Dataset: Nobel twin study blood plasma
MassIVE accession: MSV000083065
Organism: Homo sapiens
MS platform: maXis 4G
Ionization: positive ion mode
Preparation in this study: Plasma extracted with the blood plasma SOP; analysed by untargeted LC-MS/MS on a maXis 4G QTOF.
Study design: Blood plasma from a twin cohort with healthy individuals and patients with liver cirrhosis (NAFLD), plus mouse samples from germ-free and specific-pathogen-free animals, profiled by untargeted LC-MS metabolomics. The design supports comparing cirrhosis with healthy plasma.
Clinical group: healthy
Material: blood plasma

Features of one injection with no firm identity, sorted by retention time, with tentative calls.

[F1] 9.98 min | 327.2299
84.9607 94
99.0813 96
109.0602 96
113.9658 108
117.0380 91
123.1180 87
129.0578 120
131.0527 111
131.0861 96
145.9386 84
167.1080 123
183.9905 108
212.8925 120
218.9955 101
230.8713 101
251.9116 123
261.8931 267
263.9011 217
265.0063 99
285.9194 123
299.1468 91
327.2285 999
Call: Best ion formula, uncertain: C20H32NaO2+. This scan alone may not settle the call. Some main peaks are unassigned, so the spectrum may be mixed.

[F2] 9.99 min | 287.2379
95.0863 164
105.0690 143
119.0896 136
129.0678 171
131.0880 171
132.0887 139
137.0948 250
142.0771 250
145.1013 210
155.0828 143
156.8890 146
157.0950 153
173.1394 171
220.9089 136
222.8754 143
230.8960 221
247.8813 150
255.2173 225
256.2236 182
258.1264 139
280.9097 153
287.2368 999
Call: Best ion formula, uncertain: C20H31O+. Some main peaks are unassigned, so the spectrum may be mixed.

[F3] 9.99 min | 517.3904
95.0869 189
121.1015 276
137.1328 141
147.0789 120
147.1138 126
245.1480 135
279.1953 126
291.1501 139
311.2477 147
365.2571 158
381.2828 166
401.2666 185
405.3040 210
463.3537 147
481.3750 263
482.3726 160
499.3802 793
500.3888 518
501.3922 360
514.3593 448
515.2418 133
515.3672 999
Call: Best ion formula, uncertain: C32H53O5+. This scan alone may not settle the call.

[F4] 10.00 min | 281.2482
81.0696 278 C6H9+
83.0861 916 C6H11+
95.0869 271
97.1007 672 C7H13+
105.0706 164 C8H9+
109.0978 150
111.1165 478 C8H15+
119.0863 178 C9H11+
123.1160 260 C9H15+
125.1337 162
135.1187 282
147.1157 330
151.1131 195
161.1328 282
165.1248 159
175.1499 191
179.1437 236 C12H19O+
193.1571 186
207.1750 244 C14H23O+ loss of C4H10O
221.2270 229 C16H29+ loss of C2H4O2
245.2288 527
263.2375 999 C18H31O+ loss of H2O
Call: Likely formula C18H32O2 ([M+H]+, ion C18H33O2+). Likely class: Fatty Acyls. (p = 0.82)

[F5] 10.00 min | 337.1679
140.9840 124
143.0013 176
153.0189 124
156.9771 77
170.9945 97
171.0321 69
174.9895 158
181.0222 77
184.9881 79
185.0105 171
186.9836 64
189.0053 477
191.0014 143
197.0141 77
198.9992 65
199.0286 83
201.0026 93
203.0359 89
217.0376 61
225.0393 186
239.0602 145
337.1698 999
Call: Reads as metal adduct ion. This scan alone may not settle the call. (p = 0.86)

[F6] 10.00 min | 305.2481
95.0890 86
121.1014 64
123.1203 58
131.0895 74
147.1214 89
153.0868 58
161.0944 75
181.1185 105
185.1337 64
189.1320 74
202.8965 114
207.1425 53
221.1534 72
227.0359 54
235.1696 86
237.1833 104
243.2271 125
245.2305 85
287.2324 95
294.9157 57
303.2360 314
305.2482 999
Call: Best ion formula, uncertain: C20H33O2+.

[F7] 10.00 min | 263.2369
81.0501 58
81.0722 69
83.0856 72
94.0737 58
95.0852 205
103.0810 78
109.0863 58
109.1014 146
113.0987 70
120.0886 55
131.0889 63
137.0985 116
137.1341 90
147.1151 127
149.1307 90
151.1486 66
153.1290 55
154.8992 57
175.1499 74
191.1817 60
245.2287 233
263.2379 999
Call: Composition C18H31O+; not identified further.

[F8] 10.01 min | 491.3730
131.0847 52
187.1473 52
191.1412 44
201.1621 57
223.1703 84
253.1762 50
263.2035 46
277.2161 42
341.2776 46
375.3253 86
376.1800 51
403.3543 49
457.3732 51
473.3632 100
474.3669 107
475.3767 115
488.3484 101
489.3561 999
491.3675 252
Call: Composition C30H51O5+; not identified further.

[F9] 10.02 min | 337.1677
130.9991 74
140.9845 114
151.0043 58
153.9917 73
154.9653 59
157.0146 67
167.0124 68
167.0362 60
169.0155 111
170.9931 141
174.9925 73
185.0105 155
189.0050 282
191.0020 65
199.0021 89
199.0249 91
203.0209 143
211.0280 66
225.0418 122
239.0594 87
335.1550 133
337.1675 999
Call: Reads as metal adduct ion. This scan alone may not settle the call. (p = 0.86)

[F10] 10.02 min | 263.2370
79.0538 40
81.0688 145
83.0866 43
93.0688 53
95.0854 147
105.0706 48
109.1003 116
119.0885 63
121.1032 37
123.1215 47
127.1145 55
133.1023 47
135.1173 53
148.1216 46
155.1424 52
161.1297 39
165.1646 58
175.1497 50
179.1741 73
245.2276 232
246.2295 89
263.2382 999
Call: Composition C18H31O+; not identified further. This scan alone may not settle the call.

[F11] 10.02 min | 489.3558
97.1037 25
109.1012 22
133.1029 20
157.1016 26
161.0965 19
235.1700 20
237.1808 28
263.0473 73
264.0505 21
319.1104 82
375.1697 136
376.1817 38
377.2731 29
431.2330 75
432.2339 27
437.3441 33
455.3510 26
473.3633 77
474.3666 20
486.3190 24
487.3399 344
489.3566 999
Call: Best ion formula, uncertain: C28H50NaO5+. This scan alone may not settle the call.

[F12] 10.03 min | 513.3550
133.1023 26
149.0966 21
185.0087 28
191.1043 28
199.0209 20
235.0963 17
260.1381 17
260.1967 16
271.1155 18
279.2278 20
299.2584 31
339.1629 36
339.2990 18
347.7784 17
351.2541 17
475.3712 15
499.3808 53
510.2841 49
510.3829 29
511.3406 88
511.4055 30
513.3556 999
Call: Best ion formula, uncertain: C30H50NaO5+.

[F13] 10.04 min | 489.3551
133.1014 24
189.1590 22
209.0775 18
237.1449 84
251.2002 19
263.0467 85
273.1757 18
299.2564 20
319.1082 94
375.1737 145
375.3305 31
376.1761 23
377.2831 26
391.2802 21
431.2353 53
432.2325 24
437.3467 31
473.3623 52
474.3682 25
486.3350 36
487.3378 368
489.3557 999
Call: Best ion formula, uncertain: C28H50NaO5+.

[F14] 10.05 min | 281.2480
81.0699 176 C6H9+
83.0852 701 C6H11+
95.0861 255 C7H11+
97.1012 599 C7H13+
109.1018 195 C8H13+
111.1163 437 C8H15+
123.1171 157 C9H15+
125.1329 282 C9H17+
135.1165 184 C10H15+
147.1171 173 C11H15+
149.1334 165 C11H17+
151.1127 160 C10H15O+
161.1329 224
163.1469 170
165.1267 171 C11H17O+
175.1483 188
179.1441 189
193.1584 161 C13H21O+ loss of C5H12O
245.2273 738 C18H29+ loss of 2 H2O
263.2376 999 C18H31O+ loss of H2O
264.2411 248
281.2486 237 C18H33O2+ precursor
Call: Likely formula C18H32O2 ([M+H]+, ion C18H33O2+). (p = 0.84)

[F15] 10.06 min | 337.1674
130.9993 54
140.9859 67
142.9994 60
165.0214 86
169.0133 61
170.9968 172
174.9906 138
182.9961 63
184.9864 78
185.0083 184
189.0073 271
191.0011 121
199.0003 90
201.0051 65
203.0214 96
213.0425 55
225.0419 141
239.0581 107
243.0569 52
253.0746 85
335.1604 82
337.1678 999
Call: Reads as metal adduct ion. (p = 0.51)

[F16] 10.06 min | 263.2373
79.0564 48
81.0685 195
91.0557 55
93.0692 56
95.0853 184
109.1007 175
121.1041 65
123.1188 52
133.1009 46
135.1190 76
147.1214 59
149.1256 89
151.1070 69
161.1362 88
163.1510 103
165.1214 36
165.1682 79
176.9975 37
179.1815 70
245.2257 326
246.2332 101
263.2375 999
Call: Composition C18H31O+; not identified further. This scan alone may not settle the call.

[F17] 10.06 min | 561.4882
81.0698 89 C6H9+
83.0848 230 C6H11+
95.0849 125 C7H11+
97.1009 258 C7H13+
111.1164 149 C8H15+
119.0859 85 C9H11+
125.1320 219 C9H17+
139.1478 83 C10H19+
147.1161 113 C11H15+
149.1318 79 C11H17+
161.1330 148 C12H17+
175.1486 96 C13H19+
179.1436 114 C12H19O+
245.2254 250 C18H29+
246.2291 108
263.2363 644 C18H31O+
264.2394 144
281.2520 106
543.4822 100
558.3875 122
559.3981 999
561.4888 318 C36H65O4+ precursor
Call: Composition C36H65O4+; not identified further. (p = 1.00)

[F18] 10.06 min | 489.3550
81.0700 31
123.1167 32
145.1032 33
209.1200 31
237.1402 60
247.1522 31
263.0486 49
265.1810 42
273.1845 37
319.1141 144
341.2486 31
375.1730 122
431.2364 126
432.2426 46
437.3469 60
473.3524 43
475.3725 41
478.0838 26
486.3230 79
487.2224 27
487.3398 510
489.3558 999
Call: Best ion formula, uncertain: C28H50NaO5+. This scan alone may not settle the call.

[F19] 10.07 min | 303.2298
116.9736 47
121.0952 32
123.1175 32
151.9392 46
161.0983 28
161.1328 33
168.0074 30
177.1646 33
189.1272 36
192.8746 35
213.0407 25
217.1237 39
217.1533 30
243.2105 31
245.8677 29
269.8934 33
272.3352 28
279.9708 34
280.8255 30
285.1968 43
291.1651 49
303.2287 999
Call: Best ion formula, uncertain: C18H32NaO2+. This scan alone may not settle the call.

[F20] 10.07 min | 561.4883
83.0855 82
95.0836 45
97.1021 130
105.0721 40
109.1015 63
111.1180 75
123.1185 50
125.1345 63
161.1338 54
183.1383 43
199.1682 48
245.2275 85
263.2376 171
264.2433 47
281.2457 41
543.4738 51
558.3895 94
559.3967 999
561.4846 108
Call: Best ion formula, uncertain: C36H65O4+. Some main peaks are unassigned, so the spectrum may be mixed.

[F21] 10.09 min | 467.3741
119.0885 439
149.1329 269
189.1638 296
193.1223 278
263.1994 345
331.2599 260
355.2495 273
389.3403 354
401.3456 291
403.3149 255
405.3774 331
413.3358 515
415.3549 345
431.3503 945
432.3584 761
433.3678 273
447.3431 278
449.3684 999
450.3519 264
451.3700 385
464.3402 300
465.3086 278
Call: Best ion formula, uncertain: C28H51O5+.

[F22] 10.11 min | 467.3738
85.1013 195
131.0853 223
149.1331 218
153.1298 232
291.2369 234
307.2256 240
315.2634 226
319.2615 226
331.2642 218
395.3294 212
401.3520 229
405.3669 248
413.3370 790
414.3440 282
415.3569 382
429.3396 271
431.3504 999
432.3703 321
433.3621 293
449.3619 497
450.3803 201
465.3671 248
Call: Best ion formula, uncertain: C28H51O5+.
